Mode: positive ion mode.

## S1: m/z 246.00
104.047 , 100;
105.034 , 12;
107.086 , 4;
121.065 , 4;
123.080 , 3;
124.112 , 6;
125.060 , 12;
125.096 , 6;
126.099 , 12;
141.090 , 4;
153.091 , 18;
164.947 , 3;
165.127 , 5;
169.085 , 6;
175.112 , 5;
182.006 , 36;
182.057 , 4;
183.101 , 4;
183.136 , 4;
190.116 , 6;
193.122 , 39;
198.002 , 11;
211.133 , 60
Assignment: No annotation. Retention 2.0 min.

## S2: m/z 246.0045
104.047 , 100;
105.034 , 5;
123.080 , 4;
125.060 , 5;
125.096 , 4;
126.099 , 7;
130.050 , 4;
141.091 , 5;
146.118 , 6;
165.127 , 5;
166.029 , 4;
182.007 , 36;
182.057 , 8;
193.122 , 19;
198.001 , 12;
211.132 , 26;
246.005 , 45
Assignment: Unassigned. Retention 2.1 min.

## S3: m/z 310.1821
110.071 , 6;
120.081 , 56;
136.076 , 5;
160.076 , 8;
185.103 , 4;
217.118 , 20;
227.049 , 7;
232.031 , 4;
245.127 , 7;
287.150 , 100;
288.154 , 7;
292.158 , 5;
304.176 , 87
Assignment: Fragments with one fitting formula: 136.076 C8H10NO+, 120.081 C8H10N+, 110.071 C5H8N3+. Retention 2.2 min.

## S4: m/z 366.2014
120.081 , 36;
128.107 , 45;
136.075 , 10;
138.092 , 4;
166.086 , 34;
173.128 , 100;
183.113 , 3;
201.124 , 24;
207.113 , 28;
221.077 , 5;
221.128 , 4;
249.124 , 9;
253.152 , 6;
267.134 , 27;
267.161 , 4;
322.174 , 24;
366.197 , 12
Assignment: Fragments with one fitting formula: 173.128 C8H17N2O2+, 136.075 C8H10NO+, 128.107 C7H14NO+, 120.081 C8H10N+. Retention 2.1 min.

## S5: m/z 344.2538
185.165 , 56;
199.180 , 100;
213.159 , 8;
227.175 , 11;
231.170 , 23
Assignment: Unknown. Retention 2.2 min.

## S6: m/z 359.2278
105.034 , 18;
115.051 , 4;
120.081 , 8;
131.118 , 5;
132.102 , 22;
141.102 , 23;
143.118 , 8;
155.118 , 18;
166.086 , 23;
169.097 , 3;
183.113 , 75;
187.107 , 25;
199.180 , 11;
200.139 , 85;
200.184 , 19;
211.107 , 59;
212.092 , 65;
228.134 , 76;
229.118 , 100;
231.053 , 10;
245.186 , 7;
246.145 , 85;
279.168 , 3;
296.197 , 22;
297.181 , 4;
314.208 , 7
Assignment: Fragments with one fitting formula: 155.118 C8H15N2O+, 143.118 C7H15N2O+, 141.102 C7H13N2O+, 132.102 C6H14NO2+, 120.081 C8H10N+. Retention 2.2 min.

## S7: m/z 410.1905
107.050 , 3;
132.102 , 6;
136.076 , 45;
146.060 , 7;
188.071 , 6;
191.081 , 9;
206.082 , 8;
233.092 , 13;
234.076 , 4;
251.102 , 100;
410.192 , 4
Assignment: Fragments with one fitting formula: 136.076 C8H10NO+, 132.102 C6H14NO2+. Retention 2.0 min.

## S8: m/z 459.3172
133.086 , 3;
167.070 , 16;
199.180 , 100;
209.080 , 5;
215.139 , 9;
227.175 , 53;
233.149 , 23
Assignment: Unassigned. Retention 2.3 min.

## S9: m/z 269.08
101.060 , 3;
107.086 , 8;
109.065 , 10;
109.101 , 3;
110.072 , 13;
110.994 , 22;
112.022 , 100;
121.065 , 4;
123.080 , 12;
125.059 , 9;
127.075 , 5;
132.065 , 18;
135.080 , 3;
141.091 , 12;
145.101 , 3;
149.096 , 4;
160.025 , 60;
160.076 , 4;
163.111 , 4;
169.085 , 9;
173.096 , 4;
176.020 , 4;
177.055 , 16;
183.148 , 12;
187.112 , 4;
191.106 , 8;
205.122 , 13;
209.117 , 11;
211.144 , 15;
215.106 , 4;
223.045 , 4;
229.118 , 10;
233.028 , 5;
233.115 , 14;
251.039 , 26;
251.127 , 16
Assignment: Fragments with one fitting formula: 132.065 C5H10NO3+, 125.059 C7H9O2+, 123.080 C8H11O+, 109.065 C7H9O+, 107.086 C8H11+. Retention 2.1 min.

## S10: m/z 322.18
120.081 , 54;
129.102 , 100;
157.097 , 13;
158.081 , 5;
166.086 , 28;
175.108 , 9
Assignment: Fragments with one fitting formula: 158.081 C7H12NO3+, 157.097 C7H13N2O2+, 129.102 C6H13N2O+, 120.081 C8H10N+. Retention 2.0 min.

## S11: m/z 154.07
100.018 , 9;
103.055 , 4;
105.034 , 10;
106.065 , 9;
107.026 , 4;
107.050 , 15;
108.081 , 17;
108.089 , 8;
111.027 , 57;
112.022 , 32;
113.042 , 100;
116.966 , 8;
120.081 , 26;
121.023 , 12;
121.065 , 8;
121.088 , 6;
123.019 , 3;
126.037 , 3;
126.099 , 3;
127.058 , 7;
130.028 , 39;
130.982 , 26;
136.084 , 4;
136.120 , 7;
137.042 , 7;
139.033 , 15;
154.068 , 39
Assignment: Fragments with one fitting formula: 120.081 C8H10N+, 108.081 C7H10N+, 106.065 C7H8N+. Retention 2.3 min.

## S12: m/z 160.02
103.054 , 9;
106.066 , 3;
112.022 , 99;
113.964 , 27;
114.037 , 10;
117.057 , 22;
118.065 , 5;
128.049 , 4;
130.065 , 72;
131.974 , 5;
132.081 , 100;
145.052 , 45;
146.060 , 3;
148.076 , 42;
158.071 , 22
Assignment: No confident match or formula. Retention 2.2 min.

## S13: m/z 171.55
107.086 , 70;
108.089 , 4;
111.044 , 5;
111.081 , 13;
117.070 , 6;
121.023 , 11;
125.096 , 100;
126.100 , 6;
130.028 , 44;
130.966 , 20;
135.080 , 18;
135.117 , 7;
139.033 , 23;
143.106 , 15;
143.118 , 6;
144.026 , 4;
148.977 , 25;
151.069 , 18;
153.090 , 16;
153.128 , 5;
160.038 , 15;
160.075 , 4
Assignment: Unassigned. Retention 2.3 min.

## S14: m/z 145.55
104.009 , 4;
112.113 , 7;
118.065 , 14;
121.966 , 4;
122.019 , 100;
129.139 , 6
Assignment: Unassigned. Retention 2.2 min.

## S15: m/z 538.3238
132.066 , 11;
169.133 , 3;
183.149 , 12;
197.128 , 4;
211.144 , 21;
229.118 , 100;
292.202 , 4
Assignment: Fragments with one fitting formula: 132.066 C5H10NO3+. Retention 2.1 min.

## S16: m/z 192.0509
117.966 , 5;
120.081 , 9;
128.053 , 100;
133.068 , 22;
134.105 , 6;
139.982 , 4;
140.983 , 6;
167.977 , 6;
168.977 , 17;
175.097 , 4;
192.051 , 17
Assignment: Not annotated. Retention 2.1 min.

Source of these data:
Organisms in the study include: Homo sapiens, Felis catus
MS platform: qExactive
Method: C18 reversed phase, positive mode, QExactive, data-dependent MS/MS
Extract: 70% methanol swab extract
Project: Fermentation Festival Samples GNPS
